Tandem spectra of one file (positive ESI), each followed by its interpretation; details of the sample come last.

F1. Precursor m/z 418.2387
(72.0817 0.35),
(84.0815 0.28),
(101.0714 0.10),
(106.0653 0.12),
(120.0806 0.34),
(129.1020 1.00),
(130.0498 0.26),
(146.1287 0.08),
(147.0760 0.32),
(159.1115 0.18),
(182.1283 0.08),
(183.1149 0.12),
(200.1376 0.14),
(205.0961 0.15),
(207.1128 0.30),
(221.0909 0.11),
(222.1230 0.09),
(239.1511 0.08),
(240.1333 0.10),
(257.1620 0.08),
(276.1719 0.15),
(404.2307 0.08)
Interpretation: Small ions: 147.0760 C5H11N2O3+, 129.1020 C6H13N2O+, 120.0806 C8H10N+. No formula scored well. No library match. tR 3.3 min.

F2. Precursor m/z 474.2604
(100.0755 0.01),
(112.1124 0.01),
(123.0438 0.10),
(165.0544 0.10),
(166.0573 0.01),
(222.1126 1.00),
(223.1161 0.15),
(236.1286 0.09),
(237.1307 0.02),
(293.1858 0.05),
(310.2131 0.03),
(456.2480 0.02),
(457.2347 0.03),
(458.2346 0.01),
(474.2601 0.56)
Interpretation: [M+H]+ of C25H35N3O6, probably Di-dihydrocaffeoyl spermidine, O=C(CCc1ccc(O)c(O)c1)NCCCCNCCCNC(=O)CCc1ccc(O)c(O)c1. Class: Phenols. Estimated probability 0.81. tR 3.4 min.
Structure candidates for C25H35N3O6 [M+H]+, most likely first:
- Di-dihydrocaffeoyl spermidine, O=C(CCc1ccc(O)c(O)c1)NCCCCNCCCNC(=O)CCc1ccc(O)c(O)c1: 0.81
- NCCCCN(CCCNC(=O)CCc1ccc(O)c(O)c1)C(=O)CCc1ccc(O)c(O)c1: 0.06
- NCCCNCCCCN(C(=O)CCc1ccc(O)c(O)c1)C(=O)CCc1ccc(O)c(O)c1: 0.03
- NCCCN(CCCCNC(=O)CCc1ccc(O)c(O)c1)C(=O)CCc1ccc(O)c(O)c1: 0.03
- other: 0.07

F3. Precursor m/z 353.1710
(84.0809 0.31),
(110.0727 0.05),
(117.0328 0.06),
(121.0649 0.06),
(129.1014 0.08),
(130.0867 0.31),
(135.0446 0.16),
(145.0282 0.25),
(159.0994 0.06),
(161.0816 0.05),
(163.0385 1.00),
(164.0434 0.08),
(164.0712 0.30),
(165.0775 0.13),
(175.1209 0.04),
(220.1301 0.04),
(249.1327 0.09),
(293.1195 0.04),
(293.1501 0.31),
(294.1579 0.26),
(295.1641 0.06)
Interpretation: Neutral losses: C2H4O2 to 293.1501. Small ions: 130.0867 C6H12NO2+, 121.0649 C8H9O+, 84.0809 C5H10N+. No formula scored well. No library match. tR 3.4 min.

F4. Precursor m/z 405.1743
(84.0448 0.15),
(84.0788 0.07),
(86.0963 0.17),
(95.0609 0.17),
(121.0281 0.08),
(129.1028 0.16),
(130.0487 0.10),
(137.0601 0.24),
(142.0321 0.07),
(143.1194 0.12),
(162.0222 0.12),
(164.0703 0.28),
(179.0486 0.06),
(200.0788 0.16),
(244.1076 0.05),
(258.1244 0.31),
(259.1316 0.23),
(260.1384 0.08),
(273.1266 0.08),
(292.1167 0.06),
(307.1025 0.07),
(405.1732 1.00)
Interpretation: Small ions: 137.0601 C8H9O2+, 95.0609 C5H7N2+, 86.0963 C5H12N+. No formula scored well. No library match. tR 3.5 min.

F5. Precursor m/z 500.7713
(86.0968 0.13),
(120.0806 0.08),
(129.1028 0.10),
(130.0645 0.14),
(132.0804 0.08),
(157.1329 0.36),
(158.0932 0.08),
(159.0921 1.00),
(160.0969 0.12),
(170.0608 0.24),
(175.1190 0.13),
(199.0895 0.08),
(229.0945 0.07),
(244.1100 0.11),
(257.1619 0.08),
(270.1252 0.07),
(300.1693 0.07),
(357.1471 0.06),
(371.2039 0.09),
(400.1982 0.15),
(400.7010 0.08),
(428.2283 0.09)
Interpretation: Small ions: 159.0921 C10H11N2+, 129.1028 C6H13N2O+, 86.0968 C5H12N+. No formula scored well. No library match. tR 3.5 min.

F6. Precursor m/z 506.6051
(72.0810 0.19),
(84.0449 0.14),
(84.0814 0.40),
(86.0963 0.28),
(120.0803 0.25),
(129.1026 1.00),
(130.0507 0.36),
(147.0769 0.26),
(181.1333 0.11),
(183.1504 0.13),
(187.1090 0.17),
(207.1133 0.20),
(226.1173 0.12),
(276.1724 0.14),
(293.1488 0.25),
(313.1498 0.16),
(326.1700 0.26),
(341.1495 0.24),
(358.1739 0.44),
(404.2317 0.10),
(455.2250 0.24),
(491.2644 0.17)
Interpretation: Small ions: 147.0769 C5H11N2O3+, 129.1026 C6H13N2O+, 86.0963 C5H12N+. No formula scored well. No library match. tR 3.6 min.

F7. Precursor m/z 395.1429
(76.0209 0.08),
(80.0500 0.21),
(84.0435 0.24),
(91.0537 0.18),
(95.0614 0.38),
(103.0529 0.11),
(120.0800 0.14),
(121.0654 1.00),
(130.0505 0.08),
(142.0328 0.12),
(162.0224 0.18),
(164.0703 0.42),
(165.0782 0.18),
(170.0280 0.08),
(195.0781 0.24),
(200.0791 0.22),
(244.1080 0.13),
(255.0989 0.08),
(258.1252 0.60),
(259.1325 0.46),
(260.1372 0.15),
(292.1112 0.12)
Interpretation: Small ions: 121.0654 C8H9O+, 91.0537 C7H7+, 80.0500 C5H6N+. No formula scored well. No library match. tR 3.6 min.

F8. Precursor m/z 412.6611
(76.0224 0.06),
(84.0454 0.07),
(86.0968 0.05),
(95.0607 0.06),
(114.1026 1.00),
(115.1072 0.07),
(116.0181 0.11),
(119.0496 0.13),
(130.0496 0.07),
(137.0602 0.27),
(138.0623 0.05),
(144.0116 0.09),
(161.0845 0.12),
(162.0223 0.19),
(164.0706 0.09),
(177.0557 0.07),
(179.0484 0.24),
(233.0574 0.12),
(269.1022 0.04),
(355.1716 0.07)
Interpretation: Small ions: 137.0602 C8H9O2+, 130.0496 C5H8NO3+, 114.1026 C5H12N3+. No formula scored well. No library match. tR 3.6 min.

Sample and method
Source given for the study: food metagenome
Instrument: maXis
Preparation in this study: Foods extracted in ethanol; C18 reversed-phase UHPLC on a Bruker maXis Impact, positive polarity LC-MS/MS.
This injection: dose: 10x dilution; material: food; extract: ethanol; method: C18 RP-UHPLC, positive mode, maXis Impact
Title: FOOD Project - Plate 1
Keywords: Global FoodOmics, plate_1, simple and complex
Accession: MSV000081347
